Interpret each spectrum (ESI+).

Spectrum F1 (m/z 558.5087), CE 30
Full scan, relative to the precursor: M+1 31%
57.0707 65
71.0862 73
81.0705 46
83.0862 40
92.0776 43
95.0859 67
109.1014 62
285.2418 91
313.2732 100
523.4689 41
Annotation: The ion is C33H68NO5+. A better scan would help confirm this. RT 10.3 min.

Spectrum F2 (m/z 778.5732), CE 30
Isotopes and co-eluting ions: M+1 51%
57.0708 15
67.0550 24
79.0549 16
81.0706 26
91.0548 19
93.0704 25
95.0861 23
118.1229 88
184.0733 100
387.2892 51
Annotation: Tentative composition C45H81NO7P+. Estimated probability 0.77. RT 10.4 min.
Fragment ions: 387.2892 C25H39O3+ | 184.0733 C5H15NO4P+ | 118.1229 C6H16NO+ | 95.0861 C7H11+ | 93.0704 C7H9+ | 91.0548 C7H7+ | 81.0706 C6H9+ | 79.0549 C6H7+ | 67.0550 C5H7+ | 57.0708 C4H9+

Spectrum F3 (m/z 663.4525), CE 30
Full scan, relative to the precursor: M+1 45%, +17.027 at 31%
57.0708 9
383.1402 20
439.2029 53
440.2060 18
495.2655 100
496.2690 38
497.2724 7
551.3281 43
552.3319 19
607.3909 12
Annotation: [M+H]+ of C42H63O4P, probably Tris(2,4-di-tert-butylphenyl)phosphate, CC(C)(C)c1ccc(OP(=O)(Oc2ccc(C(C)(C)C)cc2C(C)(C)C)Oc2ccc(C(C)(C)C)cc2C(C)(C)C)c(C(C)(C)C)c1. RT 10.4 min.

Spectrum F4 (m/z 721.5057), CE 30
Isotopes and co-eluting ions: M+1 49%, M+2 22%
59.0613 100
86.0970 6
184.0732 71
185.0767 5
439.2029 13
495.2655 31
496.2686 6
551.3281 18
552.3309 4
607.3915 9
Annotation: Tentative composition C44H70N2O4P+. This ion alone may not settle the call. Estimated probability 0.83. RT 10.4 min.
Fragment ions: 607.3915 C38H56O4P+ | 551.3281 C34H48O4P+ | 184.0732 C5H15NO4P+ | 86.0970 C5H12N+ | 59.0613 C2H7N2+

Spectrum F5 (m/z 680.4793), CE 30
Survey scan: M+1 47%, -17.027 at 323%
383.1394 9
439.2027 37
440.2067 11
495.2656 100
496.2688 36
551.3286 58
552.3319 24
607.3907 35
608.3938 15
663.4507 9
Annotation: [M+NH4]+ of C42H63O4P, probably Tris(2,4-di-tert-butylphenyl)phosphate, CC(C)(C)c1ccc(OP(=O)(Oc2ccc(C(C)(C)C)cc2C(C)(C)C)Oc2ccc(C(C)(C)C)cc2C(C)(C)C)c(C(C)(C)C)c1. Class: Organic phosphoric acids and derivatives. Estimated probability 0.79. RT 10.4 min.
Ranked candidates for C42H63O4P [M+NH4]+: Tris(2,4-di-tert-butylphenyl)phosphate, CC(C)(C)c1ccc(OP(=O)(Oc2ccc(C(C)(C)C)cc2C(C)(C)C)Oc2ccc(C(C)(C)C)cc2C(C)(C)C)c(C(C)(C)C)c1, p=0.79 | none of these, p=0.21
Fragment ions: 607.3907 C38H56O4P+ loss of C4H11N | 551.3286 C34H48O4P+ | 495.2656 C30H40O4P+

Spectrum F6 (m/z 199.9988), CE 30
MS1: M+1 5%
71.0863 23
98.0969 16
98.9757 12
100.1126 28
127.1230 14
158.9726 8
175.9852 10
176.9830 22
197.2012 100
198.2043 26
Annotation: No formula scored well. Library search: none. RT 10.4 min.

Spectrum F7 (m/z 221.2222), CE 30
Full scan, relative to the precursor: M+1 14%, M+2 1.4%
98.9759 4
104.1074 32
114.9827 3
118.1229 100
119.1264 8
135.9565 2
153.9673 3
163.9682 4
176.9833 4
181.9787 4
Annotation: Low-mass fragments fit 118.1229 C6H16NO+, 104.1074 C5H14NO+. Often a marker: 104.1074 (choline); isomers are possible. No formula scored well. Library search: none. RT 10.4 min.

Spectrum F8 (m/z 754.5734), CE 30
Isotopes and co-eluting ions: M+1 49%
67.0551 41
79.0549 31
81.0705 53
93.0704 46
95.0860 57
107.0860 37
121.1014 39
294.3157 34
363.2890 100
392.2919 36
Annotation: The ion is C43H81NO7P+. Class: Glycerophospholipids. Estimated probability 0.99. RT 10.5 min.
Fragment ions: 392.2919 C24H40O4+• | 294.3157 C20H40N+ | 121.1014 C9H13+ | 107.0860 C8H11+ | 95.0860 C7H11+ | 93.0704 C7H9+ | 81.0705 C6H9+ | 79.0549 C6H7+ | 67.0551 C5H7+

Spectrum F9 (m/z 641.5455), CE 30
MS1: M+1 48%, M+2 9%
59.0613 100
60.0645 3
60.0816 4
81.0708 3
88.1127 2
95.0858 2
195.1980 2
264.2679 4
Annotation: Low-mass fragments fit 59.0613 C2H7N2+. Ranked ion formulas (unconfirmed): C37H73N2O6+ 0.79. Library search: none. RT 10.5 min.

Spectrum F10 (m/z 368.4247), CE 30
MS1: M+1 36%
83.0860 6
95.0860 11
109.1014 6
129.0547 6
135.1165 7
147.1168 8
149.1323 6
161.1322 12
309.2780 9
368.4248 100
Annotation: Tentative composition C25H54N+. The call may need more than this one scan. RT 10.5 min.

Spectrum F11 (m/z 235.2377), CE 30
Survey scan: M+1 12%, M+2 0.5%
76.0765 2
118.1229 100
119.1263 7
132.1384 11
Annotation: Tentative composition C12H31N2O2+. The call may need more than this one scan. Estimated probability 0.67. RT 10.5 min.
Fragment ions: 132.1384 C7H18NO+ | 118.1229 C6H16NO+

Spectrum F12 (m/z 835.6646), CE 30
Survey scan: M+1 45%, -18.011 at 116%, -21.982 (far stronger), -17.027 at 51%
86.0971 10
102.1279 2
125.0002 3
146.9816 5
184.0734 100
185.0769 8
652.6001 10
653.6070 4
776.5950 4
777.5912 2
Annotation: Tentative composition C47H93N2NaO6P+. Estimated probability 0.69. RT 10.5 min.
Fragment ions: 776.5950 C44H84NNaO6P+ loss of C3H9N | 86.0971 C5H12N+

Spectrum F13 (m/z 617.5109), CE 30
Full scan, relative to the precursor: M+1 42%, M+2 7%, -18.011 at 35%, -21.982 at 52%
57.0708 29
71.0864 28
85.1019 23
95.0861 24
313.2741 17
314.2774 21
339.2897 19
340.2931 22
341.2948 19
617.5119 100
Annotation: Tentative composition C37H70NaO5+. RT 10.6 min.
Fragment ions: 617.5119 C37H70NaO5+ (precursor) | 313.2741 C19H37O3+ | 95.0861 C7H11+ | 85.1019 C6H13+ | 71.0864 C5H11+ | 57.0708 C4H9+

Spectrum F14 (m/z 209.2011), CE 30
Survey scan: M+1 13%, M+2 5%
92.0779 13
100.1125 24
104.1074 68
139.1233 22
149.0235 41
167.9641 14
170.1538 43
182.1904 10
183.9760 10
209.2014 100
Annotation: Tentative composition C13H25N2+. The call may need more than this one scan. Some main peaks are unassigned, so the spectrum may be mixed. RT 10.6 min.

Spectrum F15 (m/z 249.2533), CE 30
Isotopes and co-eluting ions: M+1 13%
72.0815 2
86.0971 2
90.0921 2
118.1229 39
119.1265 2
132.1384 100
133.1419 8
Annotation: Low-mass fragments fit 132.1384 C7H18NO+, 118.1229 C6H16NO+. No formula scored well. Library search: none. RT 10.6 min.

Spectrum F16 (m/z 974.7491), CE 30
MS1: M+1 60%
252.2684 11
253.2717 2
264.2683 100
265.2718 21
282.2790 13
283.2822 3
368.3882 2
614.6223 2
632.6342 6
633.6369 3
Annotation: The ion is C54H104NO13+. RT 10.6 min.

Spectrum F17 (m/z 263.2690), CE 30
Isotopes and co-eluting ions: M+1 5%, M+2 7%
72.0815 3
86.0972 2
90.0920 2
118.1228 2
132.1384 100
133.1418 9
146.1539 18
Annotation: C14H35N2O2+; most likely C7H17NO as [2M+H]+. No structure assigned. Class: Organonitrogen compounds. This ion alone may not settle the call. Estimated probability 0.72. RT 10.7 min.
Fragment ions: 146.1539 C8H20NO+ | 132.1384 C7H18NO+

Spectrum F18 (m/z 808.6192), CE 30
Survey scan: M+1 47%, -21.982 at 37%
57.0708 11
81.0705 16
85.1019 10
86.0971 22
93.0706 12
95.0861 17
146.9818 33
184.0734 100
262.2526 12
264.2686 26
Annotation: Tentative composition C47H87NO7P+. RT 10.7 min.
Fragment ions: 264.2686 C18H34N+ | 184.0734 C5H15NO4P+ | 95.0861 C7H11+ | 93.0706 C7H9+ | 86.0971 C5H12N+ | 85.1019 C6H13+ | 81.0705 C6H9+ | 57.0708 C4H9+

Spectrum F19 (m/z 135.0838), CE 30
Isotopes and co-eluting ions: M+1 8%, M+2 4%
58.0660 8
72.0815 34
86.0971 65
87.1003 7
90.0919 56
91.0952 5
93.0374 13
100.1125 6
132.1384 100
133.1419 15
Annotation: Precursor loses C3H6 to 93.0374. Low-mass fragments fit 72.0815 C4H10N+, 58.0660 C3H8N+. No formula scored well. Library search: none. RT 10.7 min.

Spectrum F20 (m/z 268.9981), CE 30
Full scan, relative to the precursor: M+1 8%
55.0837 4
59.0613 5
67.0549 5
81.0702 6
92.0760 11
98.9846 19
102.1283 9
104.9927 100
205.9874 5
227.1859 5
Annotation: Reads as salt cluster ion (C6H9O6Na4+). Estimated probability 0.97. RT 10.7 min.

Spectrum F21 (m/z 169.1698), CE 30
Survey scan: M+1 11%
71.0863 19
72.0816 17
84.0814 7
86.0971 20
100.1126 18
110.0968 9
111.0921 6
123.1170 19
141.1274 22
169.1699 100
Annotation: Tentative composition C10H21N2+. Estimated probability 0.56. RT 10.8 min.
Fragment ions: 169.1699 C10H21N2+ (precursor) | 123.1170 C9H15+ loss of CH6N2 | 111.0921 C6H11N2+ loss of C4H10 | 110.0968 C7H12N+ loss of C3H9N | 100.1126 C6H14N+ loss of C4H7N | 86.0971 C5H12N+ loss of C5H9N | 84.0814 C5H10N+ loss of C5H11N | 72.0816 C4H10N+ loss of C6H11N | 71.0863 C5H11+ loss of C5H10N2

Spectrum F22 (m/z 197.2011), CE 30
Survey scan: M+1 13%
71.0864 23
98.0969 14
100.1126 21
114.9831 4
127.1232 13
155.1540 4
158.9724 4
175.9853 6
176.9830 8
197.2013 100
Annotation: C12H25N2+; most likely C12H24N2 as [M+H]+. No structure assigned. Estimated probability 0.80. RT 10.8 min.
Fragment ions: 197.2013 C12H25N2+ (precursor) | 155.1540 C9H19N2+ loss of C3H6 | 127.1232 C7H15N2+ loss of C5H10 | 100.1126 C6H14N+ loss of C6H11N | 98.0969 C6H12N+ loss of C6H13N | 71.0864 C5H11+

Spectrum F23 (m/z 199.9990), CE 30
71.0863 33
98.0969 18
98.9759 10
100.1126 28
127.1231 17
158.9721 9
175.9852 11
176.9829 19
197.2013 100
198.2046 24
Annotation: No formula scored well. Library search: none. The spectrum may be mixed. RT 10.8 min.

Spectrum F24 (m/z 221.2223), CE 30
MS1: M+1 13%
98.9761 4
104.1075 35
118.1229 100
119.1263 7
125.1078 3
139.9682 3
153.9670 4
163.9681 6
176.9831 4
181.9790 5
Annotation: Low-mass fragments fit 118.1229 C6H16NO+, 104.1075 C5H14NO+. Often a marker: 104.1075 (choline); isomers are possible. No formula scored well. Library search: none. RT 10.8 min.

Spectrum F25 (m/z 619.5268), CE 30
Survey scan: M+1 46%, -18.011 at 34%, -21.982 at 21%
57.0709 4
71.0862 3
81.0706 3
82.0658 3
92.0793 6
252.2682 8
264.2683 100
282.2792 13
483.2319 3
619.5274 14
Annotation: The ion is C37H72NaO5+. This ion alone may not settle the call. Some main peaks are unassigned, so the spectrum may be mixed. RT 10.9 min.

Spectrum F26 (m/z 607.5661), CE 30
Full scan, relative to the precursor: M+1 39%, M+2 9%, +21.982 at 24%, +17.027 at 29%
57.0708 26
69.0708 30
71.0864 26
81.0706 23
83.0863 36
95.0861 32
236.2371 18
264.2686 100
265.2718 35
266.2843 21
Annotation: Tentative composition C39H75O4+. Class: Glycerolipids. A better scan would help confirm this. Estimated probability 0.78. RT 10.9 min.
Fragment ions: 95.0861 C7H11+ | 83.0863 C6H11+ | 81.0706 C6H9+ | 71.0864 C5H11+ | 69.0708 C5H9+ | 57.0708 C4H9+

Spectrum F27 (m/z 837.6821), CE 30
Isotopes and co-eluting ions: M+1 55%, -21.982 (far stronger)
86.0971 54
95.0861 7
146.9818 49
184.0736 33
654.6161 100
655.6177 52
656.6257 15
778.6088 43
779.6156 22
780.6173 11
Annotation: C47H95N2NaO6P+; most likely C47H95N2O6P as [M+Na]+. No structure assigned. Class: Sphingolipids. Estimated probability 0.85. RT 10.9 min.
Fragment ions: 778.6088 C44H86NNaO6P+ loss of C3H9N | 654.6161 C42H81NNaO2+ | 146.9818 C2H5NaO4P+ | 95.0861 C7H11+ | 86.0971 C5H12N+

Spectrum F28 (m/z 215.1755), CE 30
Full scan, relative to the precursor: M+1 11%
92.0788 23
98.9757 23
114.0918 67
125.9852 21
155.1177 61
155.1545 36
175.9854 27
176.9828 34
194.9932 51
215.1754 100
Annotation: The ion is C11H23N2O2+. A better scan would help confirm this. RT 11.0 min.

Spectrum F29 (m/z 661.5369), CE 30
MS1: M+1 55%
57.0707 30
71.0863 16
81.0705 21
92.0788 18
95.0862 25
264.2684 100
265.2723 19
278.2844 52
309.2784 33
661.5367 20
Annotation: Tentative composition C39H74NaO6+. A better scan would help confirm this. Some main peaks are unassigned, so the spectrum may be mixed. RT 11.0 min.

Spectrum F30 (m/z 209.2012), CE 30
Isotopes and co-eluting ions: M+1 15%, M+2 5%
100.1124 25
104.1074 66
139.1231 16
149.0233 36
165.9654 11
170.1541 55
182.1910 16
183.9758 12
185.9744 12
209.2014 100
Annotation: Tentative composition C13H25N2+. The call may need more than this one scan. Some main peaks are unassigned, so the spectrum may be mixed. RT 11.0 min.

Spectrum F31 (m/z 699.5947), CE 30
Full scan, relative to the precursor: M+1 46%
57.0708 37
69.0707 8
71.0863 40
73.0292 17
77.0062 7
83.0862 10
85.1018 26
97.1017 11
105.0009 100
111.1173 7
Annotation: Tentative composition C42H83O5S+. Estimated probability 0.72. RT 11.1 min.
Fragment ions: 111.1173 C8H15+ | 105.0009 C3H5O2S+ | 97.1017 C7H13+ | 85.1018 C6H13+ | 83.0862 C6H11+ | 77.0062 C2H5OS+ | 73.0292 C3H5O2+ | 71.0863 C5H11+ | 69.0707 C5H9+ | 57.0708 C4H9+

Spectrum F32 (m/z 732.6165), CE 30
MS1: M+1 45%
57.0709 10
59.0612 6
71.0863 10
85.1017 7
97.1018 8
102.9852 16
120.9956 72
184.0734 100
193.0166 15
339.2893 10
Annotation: Low-mass fragments fit 97.1018 C7H13+, 85.1017 C6H13+, 71.0863 C5H11+, 59.0612 C2H7N2+. No formula scored well. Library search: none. RT 11.1 min.

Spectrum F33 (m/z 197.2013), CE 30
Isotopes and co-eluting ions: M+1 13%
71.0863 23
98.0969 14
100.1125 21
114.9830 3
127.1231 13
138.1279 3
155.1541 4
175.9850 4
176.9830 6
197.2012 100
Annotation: C12H25N2+; most likely C12H24N2 as [M+H]+. No structure assigned. Estimated probability 0.80. RT 11.2 min.
Fragment ions: 197.2012 C12H25N2+ (precursor) | 155.1541 C9H19N2+ loss of C3H6 | 138.1279 C9H16N+ loss of C3H9N | 127.1231 C7H15N2+ loss of C5H10 | 100.1125 C6H14N+ loss of C6H11N | 98.0969 C6H12N+ loss of C6H13N | 71.0863 C5H11+

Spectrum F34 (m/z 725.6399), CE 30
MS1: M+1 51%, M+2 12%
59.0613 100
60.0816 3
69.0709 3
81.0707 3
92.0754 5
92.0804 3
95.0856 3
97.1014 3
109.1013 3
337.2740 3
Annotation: Low-mass fragments fit 59.0613 C2H7N2+. Ranked ion formulas (unconfirmed): C43H85N2O6+ 0.49. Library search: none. RT 11.2 min.

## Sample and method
Organism: Homo sapiens
MS platform: Thermo Q Exactive Orbitrap
Material: cultured cells
Genotype: IFITM3 overexpression
Strain: THP1
Run details: group: THP1 Oe-IFITM3; chromatography: Reversed phase; ACQUITY UPLC HSS T3 (150 x 2.1mm,1.8um)
Dataset: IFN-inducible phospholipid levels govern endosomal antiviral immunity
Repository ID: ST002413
